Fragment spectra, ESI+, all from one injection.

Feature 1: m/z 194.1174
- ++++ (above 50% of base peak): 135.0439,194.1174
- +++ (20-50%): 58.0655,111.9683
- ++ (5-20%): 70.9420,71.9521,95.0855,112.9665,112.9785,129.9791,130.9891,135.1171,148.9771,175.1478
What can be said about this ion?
Mass differences fit C3H9N to 135.0439. [M]+ of C11H16NO2; best candidate, uncertain: (4-carboxyphenyl)methyl-trimethylazanium, C[N+](C)(C)Cc1ccc(C(=O)O)cc1. tR 424 s.

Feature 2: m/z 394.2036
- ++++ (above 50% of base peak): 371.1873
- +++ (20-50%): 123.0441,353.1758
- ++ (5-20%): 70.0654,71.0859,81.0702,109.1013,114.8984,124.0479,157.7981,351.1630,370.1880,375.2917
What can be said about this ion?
Low-mass fragments fit 123.0441 C7H7O2+, 109.1013 C8H13+, 81.0702 C6H9+, 71.0859 C5H11+, 70.0654 C4H8N+. No formula scored well. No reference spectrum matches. tR 431 s.

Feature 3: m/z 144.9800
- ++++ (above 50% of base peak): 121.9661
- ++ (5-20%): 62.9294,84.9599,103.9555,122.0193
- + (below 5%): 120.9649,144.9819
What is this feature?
Reads as inorganic or metal-containing ion. (p = 0.80). tR 433 s.

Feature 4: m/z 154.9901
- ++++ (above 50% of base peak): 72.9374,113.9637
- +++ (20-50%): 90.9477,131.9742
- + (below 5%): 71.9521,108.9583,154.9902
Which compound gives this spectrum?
Reads as inorganic or metal-containing ion. (p = 0.80). tR 426 s.

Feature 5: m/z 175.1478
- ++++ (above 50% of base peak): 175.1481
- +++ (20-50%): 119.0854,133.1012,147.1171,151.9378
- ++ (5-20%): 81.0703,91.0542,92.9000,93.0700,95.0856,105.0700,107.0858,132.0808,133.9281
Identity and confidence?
Mass differences fit C2H4 to 147.1171, C3H6 to 133.1012, C4H8 to 119.0854, C5H8 to 107.0858. Ion formula C13H19+; adduct and structure open. (p = 1.00). tR 447 s.

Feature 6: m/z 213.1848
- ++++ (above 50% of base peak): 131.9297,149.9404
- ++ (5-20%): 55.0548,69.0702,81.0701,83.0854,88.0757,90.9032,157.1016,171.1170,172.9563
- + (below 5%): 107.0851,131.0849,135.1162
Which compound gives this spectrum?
Reads as inorganic or metal-containing ion. (p = 0.80). tR 420 s.

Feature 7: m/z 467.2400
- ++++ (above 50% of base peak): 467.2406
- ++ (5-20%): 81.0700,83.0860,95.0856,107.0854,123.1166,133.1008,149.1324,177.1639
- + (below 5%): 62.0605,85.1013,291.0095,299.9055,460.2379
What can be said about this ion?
Ion formula probably C26H36NaO6+. (p = 0.55). tR 419 s.

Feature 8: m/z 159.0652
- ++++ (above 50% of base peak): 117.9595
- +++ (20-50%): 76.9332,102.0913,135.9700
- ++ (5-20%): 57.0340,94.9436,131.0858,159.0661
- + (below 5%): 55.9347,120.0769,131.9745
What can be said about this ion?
Reads as inorganic or metal-containing ion. This scan alone may not settle the call. (p = 0.78). tR 444 s.

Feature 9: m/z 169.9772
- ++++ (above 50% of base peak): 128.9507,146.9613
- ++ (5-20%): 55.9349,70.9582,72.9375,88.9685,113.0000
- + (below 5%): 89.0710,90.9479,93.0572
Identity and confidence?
Reads as inorganic or metal-containing ion. (p = 0.80). tR 428 s.

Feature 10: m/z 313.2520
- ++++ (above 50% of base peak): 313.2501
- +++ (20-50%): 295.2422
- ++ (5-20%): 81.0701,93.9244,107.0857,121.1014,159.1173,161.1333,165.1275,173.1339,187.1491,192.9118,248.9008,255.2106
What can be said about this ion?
Mass differences fit H2O to 295.2422. Low-mass fragments fit 165.1275 C11H17O+, 159.1173 C12H15+, 121.1014 C9H13+, 107.0857 C8H11+, 81.0701 C6H9+. No formula scored well. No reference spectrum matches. tR 438 s.

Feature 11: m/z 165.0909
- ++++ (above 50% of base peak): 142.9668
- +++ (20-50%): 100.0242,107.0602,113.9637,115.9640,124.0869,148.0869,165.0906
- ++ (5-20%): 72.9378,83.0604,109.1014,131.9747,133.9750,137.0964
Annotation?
Mass differences fit CO to 137.0964. Ion formula C10H13O2+; adduct and structure open. Some main peaks are unassigned, so the spectrum may be mixed. tR 443 s.

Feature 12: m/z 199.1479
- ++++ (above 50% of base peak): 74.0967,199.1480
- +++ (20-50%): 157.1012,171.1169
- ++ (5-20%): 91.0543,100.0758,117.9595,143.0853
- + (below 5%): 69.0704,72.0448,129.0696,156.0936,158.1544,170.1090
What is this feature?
Mass differences fit C2H4 to 171.1169, C3H6 to 157.1012, C4H8 to 143.0853. Ion formula C15H19+; adduct and structure open. (p = 1.00). tR 423 s.

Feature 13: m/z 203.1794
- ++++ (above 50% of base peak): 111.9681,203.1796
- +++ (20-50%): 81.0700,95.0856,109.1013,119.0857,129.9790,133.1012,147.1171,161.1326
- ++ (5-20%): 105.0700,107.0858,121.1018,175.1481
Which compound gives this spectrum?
Mass differences fit C2H4 to 175.1481, C3H6 to 161.1326, C4H8 to 147.1171. Ion formula C15H23+; adduct and structure open. (p = 1.00). tR 432 s.

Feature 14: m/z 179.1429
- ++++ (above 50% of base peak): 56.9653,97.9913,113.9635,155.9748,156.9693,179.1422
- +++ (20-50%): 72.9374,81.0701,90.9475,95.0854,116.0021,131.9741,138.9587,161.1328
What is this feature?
Mass differences fit H2O to 161.1328. Ion formula probably C12H19O+. Some main peaks are unassigned, so the spectrum may be mixed. tR 432 s.

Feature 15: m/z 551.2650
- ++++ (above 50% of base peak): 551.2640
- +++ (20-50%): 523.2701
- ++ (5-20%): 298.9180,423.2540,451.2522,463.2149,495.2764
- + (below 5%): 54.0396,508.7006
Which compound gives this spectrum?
Mass differences fit CO to 523.2701. Formula candidates: C27H44NaO8S+ (71% of fragment height). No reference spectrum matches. tR 438 s.

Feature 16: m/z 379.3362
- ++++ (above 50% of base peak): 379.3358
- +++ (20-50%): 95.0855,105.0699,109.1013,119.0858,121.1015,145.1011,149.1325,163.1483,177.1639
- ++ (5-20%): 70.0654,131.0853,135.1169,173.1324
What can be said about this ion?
Low-mass fragments fit 163.1483 C12H19+, 149.1325 C11H17+, 145.1011 C11H13+, 121.1015 C9H13+, 119.0858 C9H11+, 109.1013 C8H13+, 105.0699 C8H9+, 95.0855 C7H11+. No formula scored well. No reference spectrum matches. tR 434 s.

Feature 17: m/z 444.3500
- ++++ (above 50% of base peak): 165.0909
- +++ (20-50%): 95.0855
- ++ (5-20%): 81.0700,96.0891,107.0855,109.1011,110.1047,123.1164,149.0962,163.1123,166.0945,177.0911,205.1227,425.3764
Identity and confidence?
Low-mass fragments fit 163.1123 C11H15O+, 149.0962 C10H13O+, 123.1164 C9H15+, 109.1011 C8H13+, 107.0855 C8H11+, 95.0855 C7H11+, 81.0700 C6H9+. Formula candidates: C25H50NO3S+ (82% of fragment height). The first would be C25H49NO3S as [M+H]+. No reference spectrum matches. tR 427 s.

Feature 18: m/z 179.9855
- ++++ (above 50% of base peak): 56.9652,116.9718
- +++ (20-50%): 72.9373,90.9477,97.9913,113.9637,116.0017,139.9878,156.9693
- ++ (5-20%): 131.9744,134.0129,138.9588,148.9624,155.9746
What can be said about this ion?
Reads as inorganic or metal-containing ion. (p = 0.80). tR 440 s.

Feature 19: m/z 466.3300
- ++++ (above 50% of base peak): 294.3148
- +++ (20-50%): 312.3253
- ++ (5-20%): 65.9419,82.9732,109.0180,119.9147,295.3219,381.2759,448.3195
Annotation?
Mass differences fit H2O to 448.3195. Formula candidates: C23H49NO6P+ (68% of fragment height). The first would be C23H48NO6P as [M+H]+. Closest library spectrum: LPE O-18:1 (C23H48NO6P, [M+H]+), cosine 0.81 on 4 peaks; too weak to name it. tR 424 s.

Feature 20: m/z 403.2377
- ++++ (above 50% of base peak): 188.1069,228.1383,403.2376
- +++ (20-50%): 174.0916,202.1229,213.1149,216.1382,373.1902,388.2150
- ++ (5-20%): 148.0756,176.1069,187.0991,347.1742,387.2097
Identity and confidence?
Mass differences fit C4H8 to 347.1742. Ion formula probably C26H31N2O2+. (p = 0.88). tR 444 s.

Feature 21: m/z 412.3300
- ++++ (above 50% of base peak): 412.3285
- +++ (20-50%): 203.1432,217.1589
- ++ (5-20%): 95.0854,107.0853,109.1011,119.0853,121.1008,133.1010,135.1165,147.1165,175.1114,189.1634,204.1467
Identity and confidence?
Low-mass fragments fit 147.1165 C11H15+, 135.1165 C10H15+, 133.1010 C10H13+, 121.1008 C9H13+, 119.0853 C9H11+, 109.1011 C8H13+, 107.0853 C8H11+, 95.0854 C7H11+. No formula scored well. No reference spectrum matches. tR 439 s.

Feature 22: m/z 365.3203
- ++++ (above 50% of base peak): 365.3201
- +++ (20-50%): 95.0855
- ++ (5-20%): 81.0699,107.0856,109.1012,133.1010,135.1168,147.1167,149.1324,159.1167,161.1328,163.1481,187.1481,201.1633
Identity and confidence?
Ion formula probably C27H41+. (p = 0.88). tR 426 s.

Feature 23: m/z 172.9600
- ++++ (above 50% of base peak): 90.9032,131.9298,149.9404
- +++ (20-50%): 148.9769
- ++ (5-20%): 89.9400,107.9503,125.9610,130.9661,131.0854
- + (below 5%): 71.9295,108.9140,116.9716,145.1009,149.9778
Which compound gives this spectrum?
Reads as inorganic or metal-containing ion. (p = 0.80). tR 443 s.

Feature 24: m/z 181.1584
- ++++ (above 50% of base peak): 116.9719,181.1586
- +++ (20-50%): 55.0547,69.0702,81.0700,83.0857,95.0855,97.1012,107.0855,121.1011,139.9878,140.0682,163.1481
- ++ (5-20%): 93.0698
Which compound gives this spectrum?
Mass differences fit H2O to 163.1481. Ion formula C12H21O+; adduct and structure open. (p = 1.00). tR 418 s.

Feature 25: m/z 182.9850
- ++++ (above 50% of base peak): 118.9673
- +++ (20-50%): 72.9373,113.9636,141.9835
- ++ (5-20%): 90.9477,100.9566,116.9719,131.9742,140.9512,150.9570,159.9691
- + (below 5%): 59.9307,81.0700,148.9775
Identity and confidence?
Reads as inorganic or metal-containing ion. (p = 0.80). tR 430 s.

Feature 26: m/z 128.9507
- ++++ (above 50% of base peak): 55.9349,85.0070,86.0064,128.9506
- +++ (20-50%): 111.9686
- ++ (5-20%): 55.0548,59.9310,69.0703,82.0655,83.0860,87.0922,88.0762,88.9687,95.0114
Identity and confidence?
Reads as inorganic or metal-containing ion. This scan alone may not settle the call. (p = 0.78). tR 433 s.

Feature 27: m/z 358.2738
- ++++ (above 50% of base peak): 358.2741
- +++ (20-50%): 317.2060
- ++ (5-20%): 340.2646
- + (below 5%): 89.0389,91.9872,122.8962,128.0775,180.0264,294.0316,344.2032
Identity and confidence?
Mass differences fit H2O to 340.2646. Ion formula probably C23H36NO2+. This scan alone may not settle the call. tR 445 s.

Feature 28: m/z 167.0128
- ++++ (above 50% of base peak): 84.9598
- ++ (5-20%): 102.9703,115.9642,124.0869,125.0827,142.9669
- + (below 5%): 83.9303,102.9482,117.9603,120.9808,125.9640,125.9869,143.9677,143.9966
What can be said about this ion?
Reads as inorganic or metal-containing ion. (p = 0.80). tR 435 s.

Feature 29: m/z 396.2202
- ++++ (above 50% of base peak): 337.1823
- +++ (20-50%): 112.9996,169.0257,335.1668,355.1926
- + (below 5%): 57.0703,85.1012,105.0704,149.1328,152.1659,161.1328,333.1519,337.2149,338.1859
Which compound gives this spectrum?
Formula candidates: C21H34NO4S+ (65% of fragment height). The first would be C21H33NO4S as [M+H]+. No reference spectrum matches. tR 419 s.

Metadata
Sample origin: Mus musculus
MS platform: Q Exactive
Study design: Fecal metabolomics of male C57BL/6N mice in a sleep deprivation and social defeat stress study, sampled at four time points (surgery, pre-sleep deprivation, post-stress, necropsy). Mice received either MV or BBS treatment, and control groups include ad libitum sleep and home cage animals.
Run details: latitude and longitude as deposited: 42.06 N, 87.67 W; extract: methanol-water (1:1); method: C18 reverse phase, positive mode, Q Exactive; strain: C57BL/6N; treatment: BBS (control); material: stool; sleep: ad libitum; time: pre sleep deprivation
Data set: ONR Primary - Stool
